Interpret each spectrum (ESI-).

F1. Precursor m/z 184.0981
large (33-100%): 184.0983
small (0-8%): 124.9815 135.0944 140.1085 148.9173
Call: C9H14NO3-; most likely C9H15NO3 as [M-H]-. No structure assigned.

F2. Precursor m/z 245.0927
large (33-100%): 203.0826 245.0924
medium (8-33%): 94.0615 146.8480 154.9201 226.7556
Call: [M-H]- of C13H14N2O3; best candidate, uncertain: N-Acetyltryptophan, CC(=O)NC(Cc1c[nH]c2ccccc12)C(=O)O. Estimated probability 0.56.
Possible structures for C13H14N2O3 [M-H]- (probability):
  N-Acetyltryptophan, CC(=O)NC(Cc1c[nH]c2ccccc12)C(=O)O, p=56%
  other, p=44%
Fragment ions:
  203.0826 C11H11N2O2- (C2H2O lost)
  245.0924 C13H13N2O3- precursor

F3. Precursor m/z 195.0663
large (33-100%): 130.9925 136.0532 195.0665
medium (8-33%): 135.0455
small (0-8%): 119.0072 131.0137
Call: Composition C10H11O4-; not identified further. Estimated probability 1.00.
Fragment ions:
  135.0455 C8H7O2- (C2H4O2 lost)
  136.0532 C8H8O2-•
  195.0665 C10H11O4- precursor

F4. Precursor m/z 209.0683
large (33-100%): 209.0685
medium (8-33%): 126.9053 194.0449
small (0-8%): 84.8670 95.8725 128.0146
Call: Ion formula probably C8H9N4O3-.

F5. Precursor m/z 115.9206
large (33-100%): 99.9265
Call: Likely inorganic or metal-containing ion. Estimated probability 0.65.

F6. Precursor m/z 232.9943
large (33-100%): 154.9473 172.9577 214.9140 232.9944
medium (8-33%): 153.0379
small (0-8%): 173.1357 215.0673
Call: Likely inorganic or metal-containing ion. Estimated probability 0.65.

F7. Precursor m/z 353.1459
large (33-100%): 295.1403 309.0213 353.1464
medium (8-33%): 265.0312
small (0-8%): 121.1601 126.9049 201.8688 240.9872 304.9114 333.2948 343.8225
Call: Ion formula probably C14H25O10-.

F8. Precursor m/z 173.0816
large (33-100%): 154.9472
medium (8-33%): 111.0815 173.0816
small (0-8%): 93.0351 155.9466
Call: C8H13O4-; most likely C8H14O4 as [M-H]-. No structure assigned. Much of the strong signal is not assigned to this ion.

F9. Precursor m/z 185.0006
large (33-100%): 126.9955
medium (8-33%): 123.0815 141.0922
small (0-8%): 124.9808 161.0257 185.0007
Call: [M-H]- of C8H7ClO3; best candidate, uncertain: 4-Chlorophenoxyacetic Acid, O=C(O)COc1ccc(Cl)cc1. Estimated probability 0.61.
Possible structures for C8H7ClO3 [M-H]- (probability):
  4-Chlorophenoxyacetic Acid, O=C(O)COc1ccc(Cl)cc1, p=61%
  3-Chlorophenoxyacetic acid, O=C(O)COc1cccc(Cl)c1, p=18%
  2-chlorophenoxyacetic acid, O=C(O)COc1ccccc1Cl, p=12%
  other, p=9%
Fragment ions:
  126.9955 C6H4ClO- (C2H2O2 lost)
  185.0007 C8H6ClO3- precursor

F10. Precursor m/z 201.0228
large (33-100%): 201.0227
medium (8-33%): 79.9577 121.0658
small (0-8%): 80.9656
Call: C8H9O4S-; most likely C8H10O4S as [M-H]-. No structure assigned. Estimated probability 0.88.
Possible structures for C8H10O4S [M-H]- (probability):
  4-ethylphenyl hydrogen sulfate, CCc1ccc(OS(=O)(=O)O)cc1, p=20%
  3-ethylphenyl sulfate, CCc1cccc(OS(=O)(=O)O)c1, p=5%
  2,5-dimethylphenyl hydrogen sulfate, Cc1ccc(C)c(OS(=O)(=O)O)c1, p=3%
  other, p=72%
Fragment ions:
  80.9656 HO3S-
  121.0658 C8H9O- (SO3 lost)
  201.0227 C8H9O4S- precursor

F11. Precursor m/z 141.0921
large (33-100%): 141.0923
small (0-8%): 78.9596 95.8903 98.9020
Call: Composition C8H13O2-; not identified further.

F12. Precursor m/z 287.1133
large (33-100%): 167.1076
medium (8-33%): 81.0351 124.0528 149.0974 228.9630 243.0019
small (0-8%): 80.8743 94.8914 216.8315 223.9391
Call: Ion formula probably C13H19O7-. Estimated probability 0.74.
Fragment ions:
  81.0351 C5H5O-
  124.0528 C7H8O2-•
  149.0974 C10H13O-
  167.1076 C10H15O2-

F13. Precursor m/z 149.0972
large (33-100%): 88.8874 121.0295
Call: Composition C10H13O-; not identified further. Another ion of the same compound would help confirm this.

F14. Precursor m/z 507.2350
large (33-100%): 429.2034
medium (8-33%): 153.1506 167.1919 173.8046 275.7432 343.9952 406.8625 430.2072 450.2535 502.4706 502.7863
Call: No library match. Formula candidates: C26H39N2O4S2- 0.17; C25H35N2O9- 0.10.

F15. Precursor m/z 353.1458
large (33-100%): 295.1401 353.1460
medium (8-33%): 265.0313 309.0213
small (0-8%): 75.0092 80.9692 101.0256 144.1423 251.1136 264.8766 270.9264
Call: Ion formula probably C14H25O10-. Estimated probability 0.52.
Fragment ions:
  75.0092 C2H3O3-
  251.1136 C10H19O7-
  295.1401 C12H23O8- (C2H2O2 lost)
  353.1460 C14H25O10- precursor
